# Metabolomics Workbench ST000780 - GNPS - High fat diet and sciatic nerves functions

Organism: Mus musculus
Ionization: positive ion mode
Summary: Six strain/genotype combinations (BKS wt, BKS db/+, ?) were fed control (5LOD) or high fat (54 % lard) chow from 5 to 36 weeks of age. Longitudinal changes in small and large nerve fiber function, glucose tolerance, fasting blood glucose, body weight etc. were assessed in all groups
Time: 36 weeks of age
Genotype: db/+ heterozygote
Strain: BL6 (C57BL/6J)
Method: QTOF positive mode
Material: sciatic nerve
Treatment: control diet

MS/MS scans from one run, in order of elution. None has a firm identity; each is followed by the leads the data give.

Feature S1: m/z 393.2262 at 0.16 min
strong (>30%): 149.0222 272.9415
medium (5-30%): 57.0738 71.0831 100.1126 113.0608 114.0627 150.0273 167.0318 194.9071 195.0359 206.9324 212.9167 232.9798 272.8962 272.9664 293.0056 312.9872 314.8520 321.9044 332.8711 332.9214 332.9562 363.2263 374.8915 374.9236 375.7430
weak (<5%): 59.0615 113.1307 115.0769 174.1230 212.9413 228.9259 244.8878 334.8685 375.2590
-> Ion formula probably C22H33O6+.

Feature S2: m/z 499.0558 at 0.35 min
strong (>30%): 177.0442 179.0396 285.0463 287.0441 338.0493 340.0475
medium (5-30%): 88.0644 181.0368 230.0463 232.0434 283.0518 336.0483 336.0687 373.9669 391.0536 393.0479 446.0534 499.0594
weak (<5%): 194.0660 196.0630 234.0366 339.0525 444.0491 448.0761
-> Reads as inorganic or metal-containing ion. This scan alone may not settle the call.

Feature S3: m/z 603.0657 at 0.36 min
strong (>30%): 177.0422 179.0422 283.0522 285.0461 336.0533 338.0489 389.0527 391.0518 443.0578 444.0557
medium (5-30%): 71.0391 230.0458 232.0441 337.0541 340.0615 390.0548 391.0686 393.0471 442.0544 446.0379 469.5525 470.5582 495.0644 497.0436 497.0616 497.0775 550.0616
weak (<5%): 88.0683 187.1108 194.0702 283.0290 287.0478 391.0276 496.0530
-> Reads as inorganic or metal-containing ion. This scan alone may not settle the call.

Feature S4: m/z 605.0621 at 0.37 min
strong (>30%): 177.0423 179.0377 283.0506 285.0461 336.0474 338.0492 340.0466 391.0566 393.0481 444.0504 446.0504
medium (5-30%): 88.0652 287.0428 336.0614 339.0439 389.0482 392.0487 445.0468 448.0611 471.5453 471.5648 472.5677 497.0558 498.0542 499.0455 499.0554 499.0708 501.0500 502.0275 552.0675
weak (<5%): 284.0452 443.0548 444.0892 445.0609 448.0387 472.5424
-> Reads as inorganic or metal-containing ion. This scan alone may not settle the call.

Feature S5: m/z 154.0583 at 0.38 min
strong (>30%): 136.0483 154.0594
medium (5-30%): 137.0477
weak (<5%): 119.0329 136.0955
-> Likely Creatine, CN(CC(=O)O)C(=N)N (C4H9N3O2, [M+Na]+). This ion alone may not settle the call.
Fragment ions: 136.0483 C4H7N3NaO+ (loss of H2O); 154.0594 C4H9N3NaO2+ (precursor)

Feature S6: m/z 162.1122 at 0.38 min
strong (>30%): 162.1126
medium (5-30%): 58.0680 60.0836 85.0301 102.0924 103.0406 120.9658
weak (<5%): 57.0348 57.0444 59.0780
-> Composition C7H16NO3+; not identified further. This scan alone may not settle the call.

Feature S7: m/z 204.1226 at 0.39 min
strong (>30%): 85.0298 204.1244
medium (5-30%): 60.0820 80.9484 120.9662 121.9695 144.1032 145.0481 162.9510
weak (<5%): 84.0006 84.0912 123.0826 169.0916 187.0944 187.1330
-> Composition C9H18NO4+; not identified further. This scan alone may not settle the call.

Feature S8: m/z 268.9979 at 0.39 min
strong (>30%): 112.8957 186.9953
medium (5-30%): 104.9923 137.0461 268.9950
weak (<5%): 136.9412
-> Likely salt cluster ion: C6H9O6Na4+.

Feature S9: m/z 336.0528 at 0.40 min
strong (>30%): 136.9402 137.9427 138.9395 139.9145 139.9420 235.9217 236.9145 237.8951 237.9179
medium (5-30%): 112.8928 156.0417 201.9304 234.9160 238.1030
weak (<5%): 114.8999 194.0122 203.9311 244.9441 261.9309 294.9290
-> Reads as inorganic or metal-containing ion.

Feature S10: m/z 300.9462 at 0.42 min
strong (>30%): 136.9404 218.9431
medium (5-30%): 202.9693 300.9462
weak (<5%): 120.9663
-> Reads as inorganic or metal-containing ion.

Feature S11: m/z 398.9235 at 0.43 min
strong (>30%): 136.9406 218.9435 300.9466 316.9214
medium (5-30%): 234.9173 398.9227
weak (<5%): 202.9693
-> Reads as inorganic or metal-containing ion.

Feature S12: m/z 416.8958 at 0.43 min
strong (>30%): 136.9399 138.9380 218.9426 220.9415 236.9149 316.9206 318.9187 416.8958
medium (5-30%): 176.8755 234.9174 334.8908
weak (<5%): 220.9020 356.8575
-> Reads as inorganic or metal-containing ion.

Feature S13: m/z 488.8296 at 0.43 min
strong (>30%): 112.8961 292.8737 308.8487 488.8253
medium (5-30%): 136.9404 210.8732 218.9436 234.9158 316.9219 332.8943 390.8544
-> Reads as inorganic or metal-containing ion.

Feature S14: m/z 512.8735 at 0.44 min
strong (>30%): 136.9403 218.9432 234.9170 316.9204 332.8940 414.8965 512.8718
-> Reads as inorganic or metal-containing ion.

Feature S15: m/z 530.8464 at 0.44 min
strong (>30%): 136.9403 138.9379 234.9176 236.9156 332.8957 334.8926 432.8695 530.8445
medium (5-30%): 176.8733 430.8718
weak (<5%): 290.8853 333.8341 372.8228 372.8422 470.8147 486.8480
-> Reads as inorganic or metal-containing ion.

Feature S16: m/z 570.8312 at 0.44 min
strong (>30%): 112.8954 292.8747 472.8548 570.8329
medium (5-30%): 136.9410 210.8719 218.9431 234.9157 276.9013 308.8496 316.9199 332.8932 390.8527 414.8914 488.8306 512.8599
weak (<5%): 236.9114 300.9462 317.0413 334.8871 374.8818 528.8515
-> Reads as inorganic or metal-containing ion.
